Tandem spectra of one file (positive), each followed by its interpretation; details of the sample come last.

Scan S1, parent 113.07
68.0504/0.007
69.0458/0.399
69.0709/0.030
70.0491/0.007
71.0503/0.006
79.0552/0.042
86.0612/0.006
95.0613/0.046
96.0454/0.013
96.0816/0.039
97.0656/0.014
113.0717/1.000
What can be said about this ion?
By mass alone: 95.0613 C5H7N2+, 69.0709 C5H9+, 69.0458 C3H5N2+. Formula: undetermined. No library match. Retention 169 s.

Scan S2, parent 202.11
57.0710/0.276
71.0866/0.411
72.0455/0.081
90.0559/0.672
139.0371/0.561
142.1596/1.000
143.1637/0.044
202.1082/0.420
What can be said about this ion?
By mass alone: 90.0559 C3H8NO2+, 72.0455 C3H6NO+, 71.0866 C5H11+. Formula: undetermined. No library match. Retention 172 s.

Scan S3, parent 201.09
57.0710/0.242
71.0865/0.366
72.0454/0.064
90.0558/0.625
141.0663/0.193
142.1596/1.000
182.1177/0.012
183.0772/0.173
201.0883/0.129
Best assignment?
By mass alone: 72.0454 C3H6NO+, 71.0865 C5H11+. Formula: undetermined. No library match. Retention 177 s.

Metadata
Organism or sample type: Avena barbata
MS platform: Q Exactive
Preparation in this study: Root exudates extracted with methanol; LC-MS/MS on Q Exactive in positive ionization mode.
This injection: setting: hydroponic culture; extract: methanol; time: 3 weeks; method: positive mode, MS/MS, Q Exactive; material: root exudate
Title: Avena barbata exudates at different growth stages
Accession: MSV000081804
